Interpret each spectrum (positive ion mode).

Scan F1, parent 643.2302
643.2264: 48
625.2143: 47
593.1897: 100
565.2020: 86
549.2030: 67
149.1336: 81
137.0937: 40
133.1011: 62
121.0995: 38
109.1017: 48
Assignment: Losses from the precursor: H2O to 625.2143. Small ions: 133.1011 C10H13+, 109.1017 C8H13+. Elutes at 15.9 min.

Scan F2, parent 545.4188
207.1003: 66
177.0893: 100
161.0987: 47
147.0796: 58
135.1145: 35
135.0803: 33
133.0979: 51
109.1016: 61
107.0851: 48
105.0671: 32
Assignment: Tentative composition C34H57O5+. Elutes at 15.9 min.
Peak assignments: m/z 207.1003 C12H15O3+; m/z 177.0893 C11H13O2+; m/z 147.0796 C10H11O+; m/z 135.0803 C9H11O+; m/z 109.1016 C8H13+; m/z 107.0851 C8H11+

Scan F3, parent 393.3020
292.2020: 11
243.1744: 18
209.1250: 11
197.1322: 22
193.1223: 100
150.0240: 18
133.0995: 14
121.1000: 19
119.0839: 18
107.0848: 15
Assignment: Unassigned. Elutes at 16.0 min.

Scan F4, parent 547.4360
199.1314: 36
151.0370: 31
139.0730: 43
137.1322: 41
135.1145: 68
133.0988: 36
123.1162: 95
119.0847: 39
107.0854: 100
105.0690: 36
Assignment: Tentative composition C34H59O5+. Elutes at 16.0 min.
Peak assignments: m/z 199.1314 C11H19O3+; m/z 151.0370 C8H7O3+; m/z 137.1322 C10H17+; m/z 123.1162 C9H15+; m/z 119.0847 C9H11+; m/z 107.0854 C8H11+; m/z 105.0690 C8H9+

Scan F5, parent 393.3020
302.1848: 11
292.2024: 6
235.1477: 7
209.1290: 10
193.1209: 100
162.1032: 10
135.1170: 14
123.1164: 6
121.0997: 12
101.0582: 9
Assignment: Small ions: 135.1170 C10H15+, 123.1164 C9H15+. Elutes at 16.0 min.

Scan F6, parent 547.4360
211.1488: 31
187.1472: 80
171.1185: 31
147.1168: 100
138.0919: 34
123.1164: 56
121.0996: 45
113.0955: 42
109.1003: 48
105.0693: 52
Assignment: Tentative composition C34H59O5+. Elutes at 15.9 min.
Peak assignments: m/z 211.1488 C16H19+; m/z 187.1472 C14H19+; m/z 147.1168 C11H15+; m/z 123.1164 C9H15+; m/z 121.0996 C9H13+; m/z 113.0955 C7H13O+; m/z 109.1003 C8H13+; m/z 105.0693 C8H9+

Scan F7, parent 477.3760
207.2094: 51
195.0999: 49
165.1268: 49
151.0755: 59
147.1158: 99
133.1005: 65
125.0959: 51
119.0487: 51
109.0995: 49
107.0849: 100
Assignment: Small ions: 133.1005 C10H13+, 107.0849 C8H11+. Elutes at 15.9 min.

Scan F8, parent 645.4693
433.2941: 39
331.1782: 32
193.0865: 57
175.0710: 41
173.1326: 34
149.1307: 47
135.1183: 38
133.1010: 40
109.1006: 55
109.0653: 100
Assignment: Tentative composition C37H66NaO7+. This ion alone may not settle the call. Elutes at 16.0 min.
Peak assignments: m/z 193.0865 C11H13O3+; m/z 175.0710 C9H12NaO2+; m/z 173.1326 C13H17+; m/z 133.1010 C10H13+; m/z 109.1006 C8H13+; m/z 109.0653 C7H9O+

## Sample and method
Organism: Oldenlandia diffusa
Instrument: 6545 Q-TOF LC/MS
Preparation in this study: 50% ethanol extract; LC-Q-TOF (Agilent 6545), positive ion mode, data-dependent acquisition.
This injection: material: herbal medicine (traditional Chinese medicine) extract; extract: 50% ethanol
Dataset: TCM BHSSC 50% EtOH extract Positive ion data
